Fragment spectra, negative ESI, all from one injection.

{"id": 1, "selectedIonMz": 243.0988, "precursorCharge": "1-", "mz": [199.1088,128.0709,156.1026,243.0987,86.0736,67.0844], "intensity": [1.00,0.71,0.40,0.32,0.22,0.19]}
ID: Precursor loses CO2 to 199.1088. Tentative composition C10H15N2O5-. Class: Carboxylic acids and derivatives. Estimated probability 0.74. Elutes at 1.3 min. Energy setting: 57.

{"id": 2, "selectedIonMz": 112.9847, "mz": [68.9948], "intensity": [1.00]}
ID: Precursor loses CO2 to 68.9948. [M-H]- of C2HF3O2, probably Trifluoroacetic acid, O=C(O)C(F)(F)F. Class: Carboxylic acids and derivatives. A better scan would help confirm this. Estimated probability 0.77. Elutes at 1.3 min. Energy setting: 57.
Possible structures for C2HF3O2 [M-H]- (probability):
Trifluoroacetic acid, O=C(O)C(F)(F)F: 77%
none of these: 23%

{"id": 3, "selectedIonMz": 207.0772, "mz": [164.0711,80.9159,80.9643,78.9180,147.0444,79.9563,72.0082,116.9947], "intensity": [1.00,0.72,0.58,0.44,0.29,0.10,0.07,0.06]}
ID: Precursor loses HNCO to 164.0711. [M-H]- of C10H12N2O3, probably N-carbamoylphenylalanine, NC(=O)NC(Cc1ccccc1)C(=O)O. Elutes at 1.4 min. Energy setting: 57.

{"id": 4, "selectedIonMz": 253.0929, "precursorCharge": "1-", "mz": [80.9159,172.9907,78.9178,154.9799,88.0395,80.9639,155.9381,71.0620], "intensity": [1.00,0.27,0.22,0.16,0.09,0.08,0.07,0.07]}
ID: Formula: undetermined. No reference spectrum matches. Elutes at 1.4 min. Energy setting: 57.

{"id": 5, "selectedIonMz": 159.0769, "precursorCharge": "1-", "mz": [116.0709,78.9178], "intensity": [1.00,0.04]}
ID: Precursor loses HNCO to 116.0709. Ion C6H11N2O3-, likely [M-H]- of C6H12N2O3; structure open. Estimated probability 0.87. Elutes at 1.4 min. Energy setting: 57.
Possible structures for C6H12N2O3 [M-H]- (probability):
N-carbamoyl-valine, CC(C)C(NC(N)=O)C(=O)O: 16%
5-(carbamoylamino)pentanoic acid, NC(=O)NCCCCC(=O)O: 3%
4-(carbamoylamino)-2-methylbutanoic acid, CC(CCNC(N)=O)C(=O)O: 3%
none of these: 78%

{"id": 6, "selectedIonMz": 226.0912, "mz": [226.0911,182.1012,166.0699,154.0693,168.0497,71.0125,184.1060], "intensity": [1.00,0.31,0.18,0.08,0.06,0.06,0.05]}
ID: Precursor loses CO2 to 182.1012, C2H4O2 to 166.0699. Tentative composition C10H13N2O4-. What was isolated is the M+1 isotope of that ion. Elutes at 1.4 min. Energy setting: 57.

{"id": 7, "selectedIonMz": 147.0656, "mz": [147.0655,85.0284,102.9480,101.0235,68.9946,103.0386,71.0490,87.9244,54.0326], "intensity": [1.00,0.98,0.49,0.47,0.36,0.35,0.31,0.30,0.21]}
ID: Precursor loses C2H6O to 101.0235. Tentative composition C6H11O4-. Estimated probability 0.88. Elutes at 1.4 min. Energy setting: 57.

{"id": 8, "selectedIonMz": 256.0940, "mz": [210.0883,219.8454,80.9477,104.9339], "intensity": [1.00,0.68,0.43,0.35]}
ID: Precursor loses CH2O2 to 210.0883. Composition C10H14N3O5-; not identified further. Another ion of the same compound would help confirm this. Some main peaks are unassigned, so the spectrum may be mixed. Elutes at 1.4 min. Energy setting: 57.

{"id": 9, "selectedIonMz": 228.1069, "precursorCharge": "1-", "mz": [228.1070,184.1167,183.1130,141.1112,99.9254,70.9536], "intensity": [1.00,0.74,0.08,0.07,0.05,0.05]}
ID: Precursor loses CO2 to 184.1167. Composition C10H15N2O4-; not identified further. What was isolated is the M+1 isotope of that ion. Elutes at 1.4 min. Energy setting: 57.

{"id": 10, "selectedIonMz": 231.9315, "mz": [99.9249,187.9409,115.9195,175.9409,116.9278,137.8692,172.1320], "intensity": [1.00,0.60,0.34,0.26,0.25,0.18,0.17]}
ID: Likely inorganic or metal-containing ion. Estimated probability 0.80. Elutes at 1.4 min. Energy setting: 57.

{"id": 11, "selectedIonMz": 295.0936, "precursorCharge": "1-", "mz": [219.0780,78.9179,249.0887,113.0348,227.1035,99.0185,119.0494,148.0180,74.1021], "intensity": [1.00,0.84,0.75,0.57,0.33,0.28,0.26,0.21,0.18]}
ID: Precursor loses CH2O2 to 249.0887. Tentative composition C13H15N2O6-. Estimated probability 0.87. Elutes at 1.4 min. Energy setting: 57.

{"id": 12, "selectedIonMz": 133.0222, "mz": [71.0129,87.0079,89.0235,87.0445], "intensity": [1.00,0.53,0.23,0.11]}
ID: Formula: undetermined. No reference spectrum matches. The spectrum may be mixed. Elutes at 1.4 min. Energy setting: 57.

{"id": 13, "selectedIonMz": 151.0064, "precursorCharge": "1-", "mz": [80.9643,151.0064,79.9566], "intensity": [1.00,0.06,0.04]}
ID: Ion C4H7O4S-, likely [M-H]- of C4H8O4S; structure open. Estimated probability 0.88. Elutes at 1.4 min. Energy setting: 57.
Possible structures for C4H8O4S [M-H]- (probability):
3-oxobutane-1-sulfonic acid, CC(=O)CCS(=O)(=O)O: 7%
C=C(CO)CS(=O)(=O)O (in silico): 3%
none of these: 90%

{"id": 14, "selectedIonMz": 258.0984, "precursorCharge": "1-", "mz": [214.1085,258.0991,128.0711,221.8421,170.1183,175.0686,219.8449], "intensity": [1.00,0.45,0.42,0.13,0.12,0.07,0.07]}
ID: Precursor loses CO2 to 214.1085. Tentative composition C11H16NO6-. Estimated probability 0.52. Elutes at 1.4 min. Energy setting: 57.
Possible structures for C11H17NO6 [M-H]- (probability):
2-(oxane-2-carbonylamino)pentanedioic acid, O=C(O)CCC(NC(=O)C1CCCCO1)C(=O)O: 5%
O=C(O)CCC(C(=O)O)N1CCCCC1C(=O)O (in silico): 4%
2-[(2-methyloxolane-2-carbonyl)amino]pentanedioic acid, CC1(C(=O)NC(CCC(=O)O)C(=O)O)CCCO1: 4%
none of these: 87%

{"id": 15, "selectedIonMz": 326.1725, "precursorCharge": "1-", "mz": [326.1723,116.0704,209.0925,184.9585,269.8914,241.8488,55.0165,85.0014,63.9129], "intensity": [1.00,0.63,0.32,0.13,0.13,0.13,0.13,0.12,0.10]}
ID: Ion C15H24N3O5-, likely [M-H]- of C15H25N3O5; structure open. A better scan would help confirm this. Estimated probability 0.88. Elutes at 1.4 min. Energy setting: 57.
Possible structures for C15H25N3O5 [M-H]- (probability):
CC(C)C(NC(=O)C(NC(=O)C1CCC(=O)N1)C(C)C)C(=O)O (in silico): 17%
none of these: 83%

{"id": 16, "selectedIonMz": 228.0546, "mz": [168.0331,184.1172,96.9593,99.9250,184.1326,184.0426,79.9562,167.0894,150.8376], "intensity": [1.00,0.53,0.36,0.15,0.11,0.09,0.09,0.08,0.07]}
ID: Precursor loses C2H4O2 to 168.0331. Ion C6H14NO6S-, likely [M+CH3COO]- of C4H11NO4S; structure open. Class: Organic sulfuric acids and derivatives. Estimated probability 0.70. The spectrum may be mixed. Elutes at 1.5 min. Energy setting: 57.
Possible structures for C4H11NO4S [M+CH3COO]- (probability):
[2-(dimethylamino)ethoxy]sulfonic acid, CN(C)CCOS(=O)(=O)O: 9%
(2-amino-2-methylpropyl) hydrogen sulfate, CC(C)(N)COS(=O)(=O)O: 4%
2-(ethylamino)ethyl hydrogen sulfate, CCNCCOS(=O)(=O)O: 3%
none of these: 84%

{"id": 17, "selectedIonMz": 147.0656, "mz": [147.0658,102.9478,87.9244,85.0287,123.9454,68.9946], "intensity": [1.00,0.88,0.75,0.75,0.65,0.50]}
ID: Composition C6H11O4-; not identified further. A better scan would help confirm this. Some main peaks are unassigned, so the spectrum may be mixed. Elutes at 1.5 min. Energy setting: 57.

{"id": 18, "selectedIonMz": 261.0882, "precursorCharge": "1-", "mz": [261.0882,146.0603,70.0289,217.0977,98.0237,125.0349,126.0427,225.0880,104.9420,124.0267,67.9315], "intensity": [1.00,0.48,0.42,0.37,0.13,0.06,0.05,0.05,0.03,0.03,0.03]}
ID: Precursor loses CO2 to 217.0977. Tentatively O=C(O)CC1NC(=O)C(Cc2ccccc2)NC1=O or a related isomer (C13H14N2O4, [M-H]-). Class: Carboxylic acids and derivatives. Estimated probability 0.67. Elutes at 1.5 min. Energy setting: 57.
Possible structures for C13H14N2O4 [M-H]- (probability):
O=C(O)CC1NC(=O)C(Cc2ccccc2)NC1=O: 67%
6-amino-3-benzyl-1,4-oxazocane-2,5,8-trione, NC1CC(=O)OC(=O)C(Cc2ccccc2)NC1=O: 5%
none of these: 28%

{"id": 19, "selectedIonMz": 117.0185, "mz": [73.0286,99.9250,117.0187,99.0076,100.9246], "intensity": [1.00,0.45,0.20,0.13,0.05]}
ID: Precursor loses H2O to 99.0076, CO2 to 73.0286. [M-H]- of C4H6O4, probably Succinic acid, O=C(O)CCC(=O)O. Estimated probability 0.75. Elutes at 1.5 min. Energy setting: 57.
Possible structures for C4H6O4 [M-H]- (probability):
Succinic acid, O=C(O)CCC(=O)O: 75%
none of these: 25%

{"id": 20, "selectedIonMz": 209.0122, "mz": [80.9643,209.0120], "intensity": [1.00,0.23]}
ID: Tentative composition C6H9O6S-. Estimated probability 0.87. Elutes at 1.5 min. Energy setting: 57.

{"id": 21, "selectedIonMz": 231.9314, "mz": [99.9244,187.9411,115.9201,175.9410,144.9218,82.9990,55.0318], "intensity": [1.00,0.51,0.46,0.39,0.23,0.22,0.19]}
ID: Likely inorganic or metal-containing ion. Estimated probability 0.80. Elutes at 1.5 min. Energy setting: 57.

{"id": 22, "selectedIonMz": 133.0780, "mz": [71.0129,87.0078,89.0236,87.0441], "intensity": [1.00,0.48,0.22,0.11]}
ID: Formula: undetermined. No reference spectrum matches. The spectrum may be mixed. Elutes at 1.5 min. Energy setting: 57.

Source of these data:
Mass spectrometer: Thermo Q Exactive HF hybrid Orbitrap
Study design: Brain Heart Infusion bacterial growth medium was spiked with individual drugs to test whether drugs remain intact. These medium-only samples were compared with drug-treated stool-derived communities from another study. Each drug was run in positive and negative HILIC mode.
Sample: dose: 20 µM; material: bacterial growth medium; run type: medium control; medium: Brain Heart Infusion; sample source: bacterial growth media
Data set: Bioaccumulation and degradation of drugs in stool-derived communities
